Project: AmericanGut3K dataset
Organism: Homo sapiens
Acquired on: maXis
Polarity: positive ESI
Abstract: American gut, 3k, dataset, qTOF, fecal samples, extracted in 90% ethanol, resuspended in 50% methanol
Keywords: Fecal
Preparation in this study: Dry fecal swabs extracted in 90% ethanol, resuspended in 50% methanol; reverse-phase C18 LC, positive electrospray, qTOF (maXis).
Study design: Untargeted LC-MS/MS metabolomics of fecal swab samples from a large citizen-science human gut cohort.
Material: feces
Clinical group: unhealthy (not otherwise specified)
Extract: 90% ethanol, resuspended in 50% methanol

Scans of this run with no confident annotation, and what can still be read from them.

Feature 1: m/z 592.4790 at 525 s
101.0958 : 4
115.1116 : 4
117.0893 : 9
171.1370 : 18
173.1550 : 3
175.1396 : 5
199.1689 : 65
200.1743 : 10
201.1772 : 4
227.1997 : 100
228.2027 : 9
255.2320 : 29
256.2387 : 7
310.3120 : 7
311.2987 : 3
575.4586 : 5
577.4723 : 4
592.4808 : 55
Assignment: Tentative composition C32H66NO8+. Another ion of the same compound would help confirm this. Estimated probability 0.81.
Fragment ions: 592.4808: precursor | 255.2320: C16H31O2+ | 227.1997: C14H27O2+ | 199.1689: C12H23O2+ | 171.1370: C10H19O2+ | 115.1116: C7H15O+

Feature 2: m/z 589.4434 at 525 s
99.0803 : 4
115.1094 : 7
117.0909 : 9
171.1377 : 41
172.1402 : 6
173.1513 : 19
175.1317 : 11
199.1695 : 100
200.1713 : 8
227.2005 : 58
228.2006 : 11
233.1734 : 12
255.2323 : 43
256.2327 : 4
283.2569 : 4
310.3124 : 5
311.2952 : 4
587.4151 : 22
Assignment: Tentative composition C36H61O6+. This scan alone may not settle the call. Estimated probability 0.79.
Fragment ions: 311.2952: C20H39O2+ | 255.2323: C16H31O2+ | 233.1734: C12H25O4+ | 227.2005: C14H27O2+ | 199.1695: C12H23O2+ | 175.1317: C9H19O3+ | 171.1377: C10H19O2+ | 117.0909: C6H13O2+ | 99.0803: C6H11O+

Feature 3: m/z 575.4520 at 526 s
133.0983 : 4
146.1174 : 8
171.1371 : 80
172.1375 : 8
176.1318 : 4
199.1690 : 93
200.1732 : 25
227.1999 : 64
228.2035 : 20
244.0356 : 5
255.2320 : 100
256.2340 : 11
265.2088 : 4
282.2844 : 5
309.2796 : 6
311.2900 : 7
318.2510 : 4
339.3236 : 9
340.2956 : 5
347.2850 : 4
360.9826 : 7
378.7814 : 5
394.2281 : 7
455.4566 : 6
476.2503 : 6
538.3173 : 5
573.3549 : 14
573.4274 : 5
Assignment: Tentative composition C32H63O8+. Estimated probability 0.64.
Structure candidates for C32H62O8 [M+H]+, most likely first: CCCCCCCCCCCCCC(=O)OCCOCCOCCOCCOCCOC(=O)CCCCCCC (in silico) (0.16) | other (0.84)
Fragment ions: 339.3236: C22H43O2+ | 309.2796: C20H37O2+ | 255.2320: C16H31O2+ | 227.1999: C14H27O2+ | 199.1690: C12H23O2+ | 171.1371: C10H19O2+

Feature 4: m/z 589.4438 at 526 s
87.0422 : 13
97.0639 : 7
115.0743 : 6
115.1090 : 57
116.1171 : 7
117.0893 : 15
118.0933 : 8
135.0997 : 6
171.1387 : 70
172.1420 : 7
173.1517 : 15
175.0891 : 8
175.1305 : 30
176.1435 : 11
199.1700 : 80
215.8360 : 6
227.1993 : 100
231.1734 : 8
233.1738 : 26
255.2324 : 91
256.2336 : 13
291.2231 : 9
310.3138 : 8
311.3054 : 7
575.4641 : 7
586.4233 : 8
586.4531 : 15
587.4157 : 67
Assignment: Tentative composition C36H61O6+. This scan alone may not settle the call. Estimated probability 0.79.
Fragment ions: 255.2324: C16H31O2+ | 233.1738: C12H25O4+ | 231.1734: C16H23O+ | 227.1993: C14H27O2+ | 199.1700: C12H23O2+ | 171.1387: C10H19O2+ | 115.0743: C6H11O2+ | 97.0639: C6H9O+

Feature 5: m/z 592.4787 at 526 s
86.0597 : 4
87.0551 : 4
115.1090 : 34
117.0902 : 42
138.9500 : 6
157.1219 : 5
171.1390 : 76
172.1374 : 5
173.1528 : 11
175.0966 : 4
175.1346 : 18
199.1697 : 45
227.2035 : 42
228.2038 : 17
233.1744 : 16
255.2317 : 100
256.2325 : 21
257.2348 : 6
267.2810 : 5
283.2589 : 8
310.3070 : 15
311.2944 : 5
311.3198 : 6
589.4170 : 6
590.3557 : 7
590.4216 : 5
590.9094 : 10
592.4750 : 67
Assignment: Tentative composition C32H66NO8+. Another ion of the same compound would help confirm this. Estimated probability 0.88.
Fragment ions: 592.4750: precursor | 311.2944: C20H39O2+ | 255.2317: C16H31O2+ | 233.1744: C12H25O4+ | 199.1697: C12H23O2+ | 175.1346: C12H17N+• | 175.0966: C8H15O4+ | 173.1528: C10H21O2+ | 157.1219: C9H17O2+ | 117.0902: C6H13O2+

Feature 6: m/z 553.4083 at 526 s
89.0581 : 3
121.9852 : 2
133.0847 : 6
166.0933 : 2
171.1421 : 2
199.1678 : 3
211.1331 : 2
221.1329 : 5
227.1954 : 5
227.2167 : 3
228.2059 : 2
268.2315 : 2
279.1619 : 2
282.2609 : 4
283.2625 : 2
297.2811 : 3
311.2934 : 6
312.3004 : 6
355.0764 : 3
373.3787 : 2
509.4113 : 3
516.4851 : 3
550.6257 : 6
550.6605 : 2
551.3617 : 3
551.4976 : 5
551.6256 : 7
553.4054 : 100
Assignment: Tentative composition C30H58NaO7+. Another ion of the same compound would help confirm this.

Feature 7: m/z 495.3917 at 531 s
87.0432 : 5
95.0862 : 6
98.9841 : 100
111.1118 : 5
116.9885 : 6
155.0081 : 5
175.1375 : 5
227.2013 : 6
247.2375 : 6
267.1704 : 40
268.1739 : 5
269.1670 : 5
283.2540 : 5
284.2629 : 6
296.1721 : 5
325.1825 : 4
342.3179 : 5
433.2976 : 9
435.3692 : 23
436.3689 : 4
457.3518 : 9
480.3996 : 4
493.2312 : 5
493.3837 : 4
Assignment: Mass differences fit C2H4O2 to 435.3692. Low-mass fragments fit 95.0862 C7H11+, 87.0432 C4H7O2+.

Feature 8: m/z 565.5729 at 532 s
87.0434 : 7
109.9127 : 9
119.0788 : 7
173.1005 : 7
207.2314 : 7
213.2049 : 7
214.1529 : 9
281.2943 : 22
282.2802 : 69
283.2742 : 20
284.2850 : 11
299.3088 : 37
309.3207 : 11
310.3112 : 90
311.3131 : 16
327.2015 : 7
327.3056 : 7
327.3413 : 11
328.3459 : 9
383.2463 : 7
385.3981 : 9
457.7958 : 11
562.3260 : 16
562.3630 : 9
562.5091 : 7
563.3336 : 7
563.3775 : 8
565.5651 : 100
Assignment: Low-mass fragments fit 87.0434 C4H7O2+.
